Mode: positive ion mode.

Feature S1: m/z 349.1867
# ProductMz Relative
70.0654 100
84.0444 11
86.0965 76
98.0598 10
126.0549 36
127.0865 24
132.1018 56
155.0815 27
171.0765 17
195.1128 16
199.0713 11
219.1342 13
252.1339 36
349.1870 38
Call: Ion C17H25N4O4+, likely [M+H]+ of C17H24N4O4; structure open. This scan alone may not settle the call. Estimated probability 0.86. Observed at 0.7 min.
Structure candidates, most likely first: 0.11 O=C1NCC(=O)N2CCCC2C(=O)N2CCCC2C(=O)N2CCCC12 as [M+H]+ (in silico); 0.03 O=C(O)C1CCCN1C(=O)CNC(=O)C1CCCN1C(=O)C1CCCN1 as [M+H-H2O]+ (in silico); 0.86 other
Peaks: 70.0654 C4H8N+; 84.0444 C4H6NO+; 86.0965 C5H12N+; 98.0598 C5H8NO+; 126.0549 C6H8NO2+; 127.0865 C6H11N2O+; 132.1018 C6H14NO2+; 155.0815 C7H11N2O2+ (loss of C10H14N2O2); 171.0765 C7H11N2O3+ (loss of C10H14N2O); 195.1128 C10H15N2O2+ (loss of C7H10N2O2); 199.0713 C8H11N2O4+ (loss of C9H14N2); 219.1342 C9H19N2O4+ (loss of C8H6N2); 252.1339 C12H18N3O3+ (loss of C5H7NO); 349.1870 C17H25N4O4+ (precursor)

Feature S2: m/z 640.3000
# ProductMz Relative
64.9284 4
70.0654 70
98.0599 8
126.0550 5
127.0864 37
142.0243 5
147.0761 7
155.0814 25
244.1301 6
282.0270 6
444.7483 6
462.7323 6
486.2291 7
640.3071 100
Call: By mass alone: 155.0814 C7H11N2O2+, 147.0761 C5H11N2O3+, 126.0550 C6H8NO2+, 70.0654 C4H8N+. No formula scored well. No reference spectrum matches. Observed at 0.8 min.

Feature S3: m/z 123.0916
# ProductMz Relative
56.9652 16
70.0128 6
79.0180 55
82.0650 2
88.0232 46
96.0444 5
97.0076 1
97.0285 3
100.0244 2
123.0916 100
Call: Ion formula probably C7H11N2+. The call may need more than this one scan. Much of the strong signal is not assigned to this ion. Observed at 1.5 min.

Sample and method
Sample origin: Homo sapiens
Mass spectrometer: Q Exactive
Preparation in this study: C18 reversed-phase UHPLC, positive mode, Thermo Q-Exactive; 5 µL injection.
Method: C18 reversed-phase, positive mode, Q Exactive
Time: waking
Project: SEED - - part 1 Jan 2018
Keywords: SEED, Human
MassIVE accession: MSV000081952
